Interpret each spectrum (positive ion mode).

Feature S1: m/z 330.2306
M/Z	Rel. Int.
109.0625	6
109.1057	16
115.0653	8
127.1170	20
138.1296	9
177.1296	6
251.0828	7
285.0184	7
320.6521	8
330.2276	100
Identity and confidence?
Best ion formula, uncertain: C17H32NO5+. A better scan would help confirm this. RT 200 s.

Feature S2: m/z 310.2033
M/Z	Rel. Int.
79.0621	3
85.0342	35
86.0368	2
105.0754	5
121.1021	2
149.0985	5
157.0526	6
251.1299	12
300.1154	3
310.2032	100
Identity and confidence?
Best ion formula, uncertain: C17H28NO4+. A better scan would help confirm this. RT 204 s.

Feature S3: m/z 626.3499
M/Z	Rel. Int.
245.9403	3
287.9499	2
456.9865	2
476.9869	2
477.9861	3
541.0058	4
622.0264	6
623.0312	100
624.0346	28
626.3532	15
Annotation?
Best ion formula, uncertain: C30H53NNaO11+. This ion alone may not settle the call. Much of the strong signal is not assigned to this ion. RT 210 s.

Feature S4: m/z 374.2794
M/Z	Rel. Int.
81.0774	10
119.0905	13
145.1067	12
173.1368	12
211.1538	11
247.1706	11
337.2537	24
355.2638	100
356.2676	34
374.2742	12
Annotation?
Candidate ion formulas, none certain: C22H36N3O2+ (45% of fragment height). If right, neutral C22H35N3O2, [M+H]+. RT 220 s.

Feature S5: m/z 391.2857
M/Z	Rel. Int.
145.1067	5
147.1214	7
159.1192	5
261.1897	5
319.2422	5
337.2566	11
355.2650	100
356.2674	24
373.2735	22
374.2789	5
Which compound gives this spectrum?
The ion is C24H39O4+. A better scan would help confirm this. Estimated probability 0.97. RT 236 s.
Peak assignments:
  319.2422 = C24H31+
  355.2650 = C24H35O2+
  373.2735 = C24H37O3+

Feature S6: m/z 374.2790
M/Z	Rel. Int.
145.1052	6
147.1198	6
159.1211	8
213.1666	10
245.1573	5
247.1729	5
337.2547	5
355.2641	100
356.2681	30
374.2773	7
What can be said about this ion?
Candidate ion formulas, none certain: C22H36N3O2+ (35% of fragment height). RT 236 s.

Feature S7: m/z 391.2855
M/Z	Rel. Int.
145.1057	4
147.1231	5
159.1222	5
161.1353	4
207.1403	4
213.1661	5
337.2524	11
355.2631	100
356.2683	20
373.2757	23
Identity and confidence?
The ion is C24H39O4+. A better scan would help confirm this. Estimated probability 0.98. RT 236 s.
Peak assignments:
  337.2524 = C24H33O+
  355.2631 = C24H35O2+
  373.2757 = C24H37O3+

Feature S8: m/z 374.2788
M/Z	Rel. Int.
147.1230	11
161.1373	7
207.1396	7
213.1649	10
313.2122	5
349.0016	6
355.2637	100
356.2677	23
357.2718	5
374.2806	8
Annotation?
Small ions: 147.1230 C5H15N4O+. Candidate ion formulas, none certain: C22H36N3O2+ (55% of fragment height). RT 237 s.

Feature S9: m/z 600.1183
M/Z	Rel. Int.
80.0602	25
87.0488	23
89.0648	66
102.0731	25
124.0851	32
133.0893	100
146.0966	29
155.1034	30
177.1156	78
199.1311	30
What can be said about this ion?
Small ions: 146.0966 C10H12N+. RT 244 s.

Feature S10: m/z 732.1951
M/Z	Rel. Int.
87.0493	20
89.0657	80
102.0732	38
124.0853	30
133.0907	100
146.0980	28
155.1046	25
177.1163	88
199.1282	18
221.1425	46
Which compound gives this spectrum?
Best ion formula, uncertain: C37H34NO15+. A better scan would help confirm this. Much of the strong signal is not assigned to this ion. RT 252 s.

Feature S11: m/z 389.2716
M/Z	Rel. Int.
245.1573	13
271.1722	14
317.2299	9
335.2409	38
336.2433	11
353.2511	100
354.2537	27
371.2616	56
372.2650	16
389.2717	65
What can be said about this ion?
The ion is C24H37O4+. A better scan would help confirm this. RT 253 s.

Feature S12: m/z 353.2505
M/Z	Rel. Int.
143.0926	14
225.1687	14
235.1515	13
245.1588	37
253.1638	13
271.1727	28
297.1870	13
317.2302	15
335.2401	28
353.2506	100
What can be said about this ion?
Best ion formula, uncertain: C24H33O2+. A better scan would help confirm this. RT 253 s.

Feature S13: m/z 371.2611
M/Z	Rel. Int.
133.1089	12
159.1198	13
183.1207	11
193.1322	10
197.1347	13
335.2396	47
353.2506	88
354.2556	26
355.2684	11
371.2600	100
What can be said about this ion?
Best ion formula, uncertain: C24H35O3+. A better scan would help confirm this. RT 253 s.

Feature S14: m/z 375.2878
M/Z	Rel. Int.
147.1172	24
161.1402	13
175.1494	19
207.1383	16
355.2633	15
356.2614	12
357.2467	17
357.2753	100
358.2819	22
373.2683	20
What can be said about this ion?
Best ion formula, uncertain: C24H39O3+. RT 265 s.

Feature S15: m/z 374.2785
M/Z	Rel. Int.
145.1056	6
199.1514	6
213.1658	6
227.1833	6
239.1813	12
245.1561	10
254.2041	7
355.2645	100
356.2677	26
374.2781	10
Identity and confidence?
Candidate ion formulas, none certain: C22H36N3O2+ (52% of fragment height). RT 272 s.

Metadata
Source: Homo sapiens
Acquired on: impact
Preparation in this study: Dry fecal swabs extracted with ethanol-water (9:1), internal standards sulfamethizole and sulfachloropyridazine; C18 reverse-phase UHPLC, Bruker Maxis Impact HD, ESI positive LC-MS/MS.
Material: feces
Method: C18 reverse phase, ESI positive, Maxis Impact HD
Clinical group: healthy
Extract: ethanol-water (9:1)
Time: day 18
Title: Malawi Legume Study
Tags: Stool, metabolomics
Accession: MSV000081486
